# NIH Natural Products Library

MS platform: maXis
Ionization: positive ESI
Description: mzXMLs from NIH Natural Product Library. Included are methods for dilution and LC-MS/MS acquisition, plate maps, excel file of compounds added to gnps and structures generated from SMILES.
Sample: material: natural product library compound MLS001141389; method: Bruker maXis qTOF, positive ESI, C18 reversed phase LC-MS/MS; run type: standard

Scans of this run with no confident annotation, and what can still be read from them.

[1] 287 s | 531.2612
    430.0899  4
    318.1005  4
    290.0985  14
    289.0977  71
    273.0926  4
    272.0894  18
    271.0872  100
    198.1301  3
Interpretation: No confident formula. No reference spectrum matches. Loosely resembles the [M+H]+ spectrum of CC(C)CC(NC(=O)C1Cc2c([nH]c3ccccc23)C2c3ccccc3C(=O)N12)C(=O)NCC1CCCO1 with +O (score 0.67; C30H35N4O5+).

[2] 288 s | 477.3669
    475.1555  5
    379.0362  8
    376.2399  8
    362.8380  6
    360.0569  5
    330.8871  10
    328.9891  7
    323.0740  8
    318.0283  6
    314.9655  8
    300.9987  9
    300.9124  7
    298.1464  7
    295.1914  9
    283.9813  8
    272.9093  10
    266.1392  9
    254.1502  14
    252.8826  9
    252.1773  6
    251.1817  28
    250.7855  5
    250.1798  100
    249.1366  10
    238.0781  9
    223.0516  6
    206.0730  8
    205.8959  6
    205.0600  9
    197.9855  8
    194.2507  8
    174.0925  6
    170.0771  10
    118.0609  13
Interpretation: Candidate ion formulas, none certain: C28H49N2O4+, score 0.10. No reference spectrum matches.

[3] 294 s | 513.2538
    463.2352  40 C26H31N4O4+ (C4H2 lost)
    397.1371  22
    386.1757  20 C25H24NO3+
    375.8382  21
    363.8204  15
    349.0726  23
    342.2715  20
    328.1015  18 C21H14NO3+
    322.0407  28
    304.9408  18
    301.0675  18
    299.0839  32 C19H11N2O2+
    294.1151  28 C18H16NO3+
    290.8101  25
    278.0424  29
    272.0812  34 C17H10N3O+
    271.0852  100
    235.0295  26
    138.0101  34
    134.0939  28 C4H12N3O2+
    107.9666  30
Interpretation: Likely formula C30H32N4O4 ([M+H]+, ion C30H33N4O4+). A better scan would help confirm this. Confidence 0.71.

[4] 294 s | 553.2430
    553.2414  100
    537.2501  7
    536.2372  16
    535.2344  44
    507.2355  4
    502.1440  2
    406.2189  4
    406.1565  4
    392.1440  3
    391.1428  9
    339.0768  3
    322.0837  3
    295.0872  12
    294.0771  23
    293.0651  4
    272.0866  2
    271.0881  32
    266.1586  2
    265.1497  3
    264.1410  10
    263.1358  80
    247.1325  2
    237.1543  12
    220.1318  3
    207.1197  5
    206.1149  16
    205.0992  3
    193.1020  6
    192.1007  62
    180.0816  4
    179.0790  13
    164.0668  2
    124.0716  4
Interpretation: Precursor loses H2O to 535.2344. Candidate ion formulas, none certain: C32H33N4O5+, score 0.25. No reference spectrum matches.

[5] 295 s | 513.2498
    477.3965  17
    466.3419  22
    424.1639  23 C26H22N3O3+ (C4H11NO lost)
    423.9016  9
    402.8572  18
    398.1651  29 C28H20N3+
    376.9620  12
    361.0091  24
    354.9952  25
    348.8125  5
    347.6908  26
    344.8280  14
    336.9131  23
    313.8573  25
    309.0628  28 C15H9N4O4+
    303.1363  24
    299.0897  22
    272.0957  38
    271.0869  100 C18H11N2O+
    258.9862  8
    240.8997  29
    232.0731  29 C11H10N3O3+
    202.0867  17 C12H12NO2+
    188.0730  30 C11H10NO2+
    133.0749  34 C8H9N2+
    128.9539  14
Interpretation: Likely formula C30H32N4O4 ([M+H]+, ion C30H33N4O4+). A better scan would help confirm this. Confidence 0.73.

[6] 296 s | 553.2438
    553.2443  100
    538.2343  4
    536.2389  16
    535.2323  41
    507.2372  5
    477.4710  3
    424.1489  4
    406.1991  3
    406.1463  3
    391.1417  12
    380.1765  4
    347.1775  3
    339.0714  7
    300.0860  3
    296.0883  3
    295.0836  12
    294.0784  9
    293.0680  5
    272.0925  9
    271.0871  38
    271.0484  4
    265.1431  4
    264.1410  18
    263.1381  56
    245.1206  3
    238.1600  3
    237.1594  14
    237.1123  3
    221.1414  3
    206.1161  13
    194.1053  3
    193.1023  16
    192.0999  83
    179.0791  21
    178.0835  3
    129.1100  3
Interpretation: Precursor loses H2O to 535.2323. Candidate ion formulas, none certain: C32H33N4O5+, score 0.25. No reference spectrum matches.

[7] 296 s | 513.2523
    470.6546  12
    440.1265  12
    390.8799  14
    379.7963  13
    373.1927  11
    360.8545  16
    324.3597  16
    324.1017  14
    322.0626  17
    301.1128  21 C18H13N4O+
    300.0880  14
    299.1302  9
    299.0958  15 C18H11N4O+
    274.7703  7
    274.1273  17
    273.8539  12
    272.0955  22
    271.0859  100
    269.9289  6
    262.2735  5
    242.0938  17 C13H12N3O2+
    240.9710  17
    220.1659  14 C9H22N3O3+
    195.0811  14 C14H11O+
    189.9503  24
    187.0892  18 C11H11N2O+
    173.9193  24
    172.0738  22
Interpretation: Likely formula C30H32N4O4 ([M+H]+, ion C30H33N4O4+). A better scan would help confirm this. Confidence 0.73.

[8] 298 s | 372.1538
    358.0771  20
    357.2792  22
    356.1252  41 C18H18N3O5+ (CH4 lost)
    341.2527  25
    340.1322  38 C18H18N3O4+ (CH4O lost)
    312.1343  44 C17H18N3O3+ (C2H4O2 lost)
    285.1318  44
    284.1693  47
    284.1393  87 C16H18N3O2+ (C3H4O3 lost)
    270.8878  61
    270.0826  35
    269.1120  44 C12H17N2O5+
    268.9782  53
    241.1078  40 C12H17O5+
    221.9325  48
    215.1210  91 C13H15N2O+
    212.0558  44 C9H10NO5+
    210.0838  49
    199.0947  57
    199.0119  49
    198.0780  25 C9H12NO4+
    197.1072  31 C13H13N2+
    185.0909  44 C8H13N2O3+
    181.1025  38 C14H13+
    174.0859  100 C6H12N3O3+
    168.0818  47 C12H10N+
    159.0625  40
    153.9524  24
    132.0713  36
    131.0668  47
    119.0926  43
    118.1193  54
    112.9977  32 C3HN2O3+
    104.0590  33
    97.0371  36
    95.0961  29
Interpretation: Tentatively COC(=O)C(C)N1C(=O)N2CCc3c([nH]c4ccc(OC)cc34)C2(C)C1=O or a related isomer (C19H21N3O5, [M+H]+). A better scan would help confirm this. Confidence 0.66.
Ranked candidates for C19H21N3O5 [M+H]+: 66% COC(=O)C(C)N1C(=O)N2CCc3c([nH]c4ccc(OC)cc34)C2(C)C1=O | 34% none of these

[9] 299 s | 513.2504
    299.0809  3
    274.1062  6
    273.1025  23 C18H13N2O+
    272.0911  25
    271.0884  100 C18H11N2O+
Interpretation: Likely formula C30H32N4O4 ([M+H]+, ion C30H33N4O4+). Confidence 0.78.

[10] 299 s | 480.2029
    460.1092  32
    435.1953  39
    422.0350  52
    371.7824  18
    347.0638  29
    340.1208  100 C19H18NO5+
    328.1411  34 C15H22NO7+
    316.8295  43
    296.0946  31 C17H14NO4+
    295.0989  42 C18H15O4+
    292.1046  44
    275.0999  35
    274.0182  38
    273.0933  35 C19H13O2+
    272.0907  51 C15H14NO4+
    271.0822  70 C12H15O7+
    269.0876  58
    256.1020  45
    245.1129  41
    245.0786  53 C14H13O4+
    230.0793  33
    227.0823  38
    161.1212  24
    140.0754  45
    135.0428  50 C8H7O2+
Interpretation: Tentatively COc1ccc(-c2cc(=O)oc3cc(OC(C)C(=O)NCC4CCC(C(=O)O)CC4)ccc23)cc1 or a related isomer (C27H29NO7, [M+H]+). A better scan would help confirm this. Confidence 0.69.
Ranked candidates for C27H29NO7 [M+H]+: 32% COc1ccc(-c2cc(=O)oc3cc(OC(C)C(=O)NCC4CCC(C(=O)O)CC4)ccc23)cc1 | 68% none of these

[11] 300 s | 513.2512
    274.1065  7
    273.1029  54 C18H13N2O+
    272.0912  23
    271.0884  100 C18H11N2O+
Interpretation: Best ion formula, uncertain: C30H33N4O4+. Likely class: Carboxylic acids and derivatives. Confidence 0.78.

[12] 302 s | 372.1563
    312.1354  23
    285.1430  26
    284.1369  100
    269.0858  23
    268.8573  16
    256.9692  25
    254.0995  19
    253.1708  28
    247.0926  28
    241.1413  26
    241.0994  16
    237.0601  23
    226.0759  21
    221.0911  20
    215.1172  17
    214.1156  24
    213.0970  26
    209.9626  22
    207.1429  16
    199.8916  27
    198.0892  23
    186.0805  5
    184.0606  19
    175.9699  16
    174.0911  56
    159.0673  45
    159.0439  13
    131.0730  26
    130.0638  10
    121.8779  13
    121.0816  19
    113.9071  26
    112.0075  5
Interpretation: Best ion formula, uncertain: C19H22N3O5+.

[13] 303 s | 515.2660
    274.1074  19
    273.1040  100 C18H13N2O+
    272.0916  4
    271.0890  14 C18H11N2O+
    245.1084  4
    102.0914  3
Interpretation: Likely formula C30H34N4O4 ([M+H]+, ion C30H35N4O4+). Confidence 1.00.
Ranked candidates for C30H34N4O4 [M+H]+: 10% CCC(C)C(NC(=O)C1Cc2c([nH]c3ccccc23)C2c3ccccc3C(=O)N12)C(=O)NCC1CCCO1 | 90% none of these

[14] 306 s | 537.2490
    537.2487  100 C30H34N4NaO4+ (precursor)
    535.1690  2
    534.2623  1
    503.8311  2
    482.9876  2
    460.1476  1
    422.1659  2
    413.4155  1
    409.1721  5
    408.1710  16
    401.2289  1
    400.1532  1
    323.0829  3
    313.0764  2
    311.1059  1
    295.1156  1
    295.0872  2
    294.0673  1
    292.1654  3
    291.1674  5 C14H24N2NaO3+
    286.1111  4
    282.1829  1
    274.1007  3 C17H12N3O+
    273.1042  6 C18H13N2O+
    272.1285  1
    271.0862  2
    257.1136  2 C14H18NaO3+
    247.0969  3
    237.1590  14
    234.0694  1 C14H8N3O+
    221.1028  1
    188.0020  1
    169.0274  1
    168.9834  1
    113.0631  2
    110.0863  1
Interpretation: Tentatively CC(C)CC(NC(=O)C1Cc2c([nH]c3ccccc23)C2c3ccccc3C(=O)N12)C(=O)NCC1CCCO1 or a related isomer (C30H34N4O4, [M+Na]+). Likely class: Carboxylic acids and derivatives. Another ion of the same compound would help confirm this. Confidence 0.64.

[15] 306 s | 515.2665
    274.1062  22
    273.1033  100 C18H13N2O+
    272.0904  12
    271.0877  48 C18H11N2O+
Interpretation: Likely formula C30H34N4O4 ([M+H]+, ion C30H35N4O4+). Likely class: Carboxylic acids and derivatives. Confidence 1.00.
Ranked candidates for C30H34N4O4 [M+H]+: 10% CCC(C)C(NC(=O)C1Cc2c([nH]c3ccccc23)C2c3ccccc3C(=O)N12)C(=O)NCC1CCCO1 | 90% none of these

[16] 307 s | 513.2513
    273.1019  12
    272.0912  22
    271.0882  100 C18H11N2O+
Interpretation: Best ion formula, uncertain: C30H33N4O4+. Likely class: Carboxylic acids and derivatives. Confidence 0.78.
